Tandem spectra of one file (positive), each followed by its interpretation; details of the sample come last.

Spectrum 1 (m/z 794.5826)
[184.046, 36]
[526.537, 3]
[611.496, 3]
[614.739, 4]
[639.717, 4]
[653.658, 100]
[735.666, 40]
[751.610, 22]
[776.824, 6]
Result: Best ion formula, uncertain: C44H86KNO6P+. Another ion of the same compound would help confirm this. Some main peaks are unassigned, so the spectrum may be mixed. RT 59.7 min.

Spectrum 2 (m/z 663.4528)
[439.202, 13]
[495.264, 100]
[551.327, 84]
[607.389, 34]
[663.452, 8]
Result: Likely Tris(2,4-di-tert-butylphenyl)phosphate, CC(C)(C)c1ccc(OP(=O)(Oc2ccc(C(C)(C)C)cc2C(C)(C)C)Oc2ccc(C(C)(C)C)cc2C(C)(C)C)c(C(C)(C)C)c1 or a close isomer (C42H63O4P, [M+H]+). Class: Organic phosphoric acids and derivatives. (p = 0.75). RT 60.3 min.
Structure candidates for C42H63O4P [M+H]+, most likely first: Tris(2,4-di-tert-butylphenyl)phosphate, CC(C)(C)c1ccc(OP(=O)(Oc2ccc(C(C)(C)C)cc2C(C)(C)C)Oc2ccc(C(C)(C)C)cc2C(C)(C)C)c(C(C)(C)C)c1 (0.40); tris(3,5-ditert-butylphenyl) phosphate, CC(C)(C)c1cc(OP(=O)(Oc2cc(C(C)(C)C)cc(C(C)(C)C)c2)Oc2cc(C(C)(C)C)cc(C(C)(C)C)c2)cc(C(C)(C)C)c1 (0.04); something else (0.56)
Peaks: 439.202 = C26H32O4P+; 495.264 = C30H40O4P+; 551.327 = C34H48O4P+; 607.389 = C38H56O4P+; 663.452 = precursor

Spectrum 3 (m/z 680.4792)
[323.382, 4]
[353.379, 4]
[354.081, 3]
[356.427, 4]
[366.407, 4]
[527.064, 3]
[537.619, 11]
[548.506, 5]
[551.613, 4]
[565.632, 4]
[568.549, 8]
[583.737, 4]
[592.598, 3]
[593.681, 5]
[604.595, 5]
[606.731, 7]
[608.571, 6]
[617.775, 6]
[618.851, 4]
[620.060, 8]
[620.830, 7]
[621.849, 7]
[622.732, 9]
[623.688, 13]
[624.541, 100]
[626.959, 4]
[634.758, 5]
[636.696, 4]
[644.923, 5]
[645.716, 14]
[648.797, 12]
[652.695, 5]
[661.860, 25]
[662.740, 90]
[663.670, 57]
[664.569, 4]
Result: Best ion formula, uncertain: C42H67NO4P+. Another ion of the same compound would help confirm this. Some main peaks are unassigned, so the spectrum may be mixed. RT 60.3 min.

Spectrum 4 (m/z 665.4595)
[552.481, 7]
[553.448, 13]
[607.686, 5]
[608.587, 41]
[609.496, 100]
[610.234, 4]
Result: Ion formula C42H64O4P+; adduct and structure open. The selected precursor is its M+2 isotope peak. RT 60.3 min.

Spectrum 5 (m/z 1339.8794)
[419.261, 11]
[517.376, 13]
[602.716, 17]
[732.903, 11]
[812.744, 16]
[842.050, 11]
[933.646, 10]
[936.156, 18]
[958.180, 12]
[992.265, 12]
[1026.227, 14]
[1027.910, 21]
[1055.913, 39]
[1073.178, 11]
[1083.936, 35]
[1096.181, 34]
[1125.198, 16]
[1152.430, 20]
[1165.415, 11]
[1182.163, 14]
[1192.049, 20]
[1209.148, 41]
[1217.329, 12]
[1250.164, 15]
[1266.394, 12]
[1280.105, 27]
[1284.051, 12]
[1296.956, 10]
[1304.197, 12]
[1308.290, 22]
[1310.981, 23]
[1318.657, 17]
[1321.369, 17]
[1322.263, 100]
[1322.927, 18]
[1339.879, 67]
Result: Best ion formula, uncertain: C68H127N2O23+. Another ion of the same compound would help confirm this. Some main peaks are unassigned, so the spectrum may be mixed. RT 60.4 min.

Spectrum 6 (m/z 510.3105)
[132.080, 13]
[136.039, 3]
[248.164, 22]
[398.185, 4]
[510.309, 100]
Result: [M+H]+ of C33H39N3O2, probably Cyasorb, CCCCCCCCOc1ccc(-c2nc(-c3ccc(C)cc3C)nc(-c3ccc(C)cc3C)n2)c(O)c1. Class: Phenol ethers. (p = 0.82). RT 60.4 min.
Structure candidates for C33H39N3O2 [M+H]+, most likely first: Cyasorb, CCCCCCCCOc1ccc(-c2nc(-c3ccc(C)cc3C)nc(-c3ccc(C)cc3C)n2)c(O)c1 (0.82); CCCCC(CC)COc1ccc(-c2nc(-c3ccc(C)cc3C)nc(-c3ccc(C)cc3C)n2)c(O)c1 (0.03); something else (0.15)
Peaks: 132.080 = C9H10N+; 136.039 = C7H6NO2+; 248.164 = C15H22NO2+; 398.185 = C25H24N3O2+; 510.309 = precursor

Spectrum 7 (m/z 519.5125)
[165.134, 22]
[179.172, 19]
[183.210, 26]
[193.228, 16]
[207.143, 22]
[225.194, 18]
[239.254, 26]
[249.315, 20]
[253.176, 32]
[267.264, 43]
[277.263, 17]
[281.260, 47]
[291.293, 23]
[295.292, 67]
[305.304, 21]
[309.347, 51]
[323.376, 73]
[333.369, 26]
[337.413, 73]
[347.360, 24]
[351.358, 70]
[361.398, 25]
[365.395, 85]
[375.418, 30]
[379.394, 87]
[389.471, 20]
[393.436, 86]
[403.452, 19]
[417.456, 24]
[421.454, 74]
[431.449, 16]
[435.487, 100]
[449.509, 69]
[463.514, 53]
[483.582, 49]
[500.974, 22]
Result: Best ion formula, uncertain: C35H67O2+. A better scan would help confirm this. Some main peaks are unassigned, so the spectrum may be mixed. RT 60.4 min.

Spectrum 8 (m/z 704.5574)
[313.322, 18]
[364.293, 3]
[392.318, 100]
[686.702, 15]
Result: Ion formula C39H79NO7P+; adduct and structure open. A better scan would help confirm this. Some main peaks are unassigned, so the spectrum may be mixed. RT 60.5 min.

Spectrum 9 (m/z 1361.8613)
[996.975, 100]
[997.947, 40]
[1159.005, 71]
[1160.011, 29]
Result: Best ion formula, uncertain: C68H126N2NaO23+. A better scan would help confirm this. RT 60.5 min.

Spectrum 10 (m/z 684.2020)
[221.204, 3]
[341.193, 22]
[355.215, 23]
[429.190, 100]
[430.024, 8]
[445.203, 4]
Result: Likely siloxane background ion. A better scan would help confirm this. (p = 0.93). RT 60.6 min.

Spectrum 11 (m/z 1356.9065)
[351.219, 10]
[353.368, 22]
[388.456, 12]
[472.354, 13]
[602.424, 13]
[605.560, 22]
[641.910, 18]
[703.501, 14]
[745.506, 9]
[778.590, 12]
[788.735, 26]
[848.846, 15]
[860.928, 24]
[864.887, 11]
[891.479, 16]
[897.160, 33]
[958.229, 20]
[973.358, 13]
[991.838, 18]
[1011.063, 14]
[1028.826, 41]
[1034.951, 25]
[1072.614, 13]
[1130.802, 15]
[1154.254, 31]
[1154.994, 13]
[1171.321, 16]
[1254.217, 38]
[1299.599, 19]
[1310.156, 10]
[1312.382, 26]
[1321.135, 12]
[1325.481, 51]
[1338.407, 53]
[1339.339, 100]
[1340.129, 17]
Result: Best ion formula, uncertain: C68H130N3O23+. Another ion of the same compound would help confirm this. Some main peaks are unassigned, so the spectrum may be mixed. RT 60.6 min.

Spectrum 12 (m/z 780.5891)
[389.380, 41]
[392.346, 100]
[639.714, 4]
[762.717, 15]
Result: Best ion formula, uncertain: C45H83NO7P+. RT 60.7 min.

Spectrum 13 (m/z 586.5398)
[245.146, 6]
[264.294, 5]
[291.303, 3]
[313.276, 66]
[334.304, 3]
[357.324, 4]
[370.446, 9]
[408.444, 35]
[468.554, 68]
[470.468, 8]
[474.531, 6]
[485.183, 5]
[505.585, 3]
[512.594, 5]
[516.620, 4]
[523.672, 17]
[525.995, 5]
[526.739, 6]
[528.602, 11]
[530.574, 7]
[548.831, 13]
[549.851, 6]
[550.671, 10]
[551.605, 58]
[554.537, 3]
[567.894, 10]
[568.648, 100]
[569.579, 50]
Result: Best ion formula, uncertain: C35H72NO5+. RT 60.7 min.

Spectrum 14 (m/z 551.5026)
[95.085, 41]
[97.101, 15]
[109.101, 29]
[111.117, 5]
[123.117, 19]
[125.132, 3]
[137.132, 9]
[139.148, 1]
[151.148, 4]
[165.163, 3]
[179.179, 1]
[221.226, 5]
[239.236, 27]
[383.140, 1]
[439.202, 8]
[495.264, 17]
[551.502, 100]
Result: Ion formula C35H67O4+; adduct and structure open. Class: Glycerolipids. (p = 1.00). RT 60.7 min.
Peaks: 95.085 = C7H11+; 97.101 = C7H13+; 109.101 = C8H13+; 111.117 = C8H15+; 123.117 = C9H15+; 125.132 = C9H17+; 137.132 = C10H17+; 151.148 = C11H19+; 165.163 = C12H21+; 221.226 = C16H29+; 239.236 = C16H31O+; 551.502 = precursor

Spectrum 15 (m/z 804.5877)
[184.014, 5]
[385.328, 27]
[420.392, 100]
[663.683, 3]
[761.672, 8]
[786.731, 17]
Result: Ion formula C47H83NO7P+; adduct and structure open. Class: Glycerophospholipids. A better scan would help confirm this. (p = 0.94). RT 60.8 min.
Peaks: 184.014 = C7H7NO3P+; 385.328 = C23H45O4+

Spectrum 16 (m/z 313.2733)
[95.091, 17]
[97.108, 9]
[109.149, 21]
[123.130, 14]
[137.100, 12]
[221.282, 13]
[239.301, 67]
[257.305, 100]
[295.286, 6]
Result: Ion formula C19H37O3+; adduct and structure open. A better scan would help confirm this. Some main peaks are unassigned, so the spectrum may be mixed. RT 60.9 min.

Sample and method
Sample origin: Homo sapiens
Mass spectrometer: LTQ Orbitrap Velos
Study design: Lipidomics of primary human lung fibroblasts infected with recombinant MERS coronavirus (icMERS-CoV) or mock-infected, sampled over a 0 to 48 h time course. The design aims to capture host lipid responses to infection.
Sample: material: primary lung fibroblasts; method: lipidomics LC-MS/MS, HSST3 column, positive mode; time: 12 h; treatment: icMERS-CoV infection
Project: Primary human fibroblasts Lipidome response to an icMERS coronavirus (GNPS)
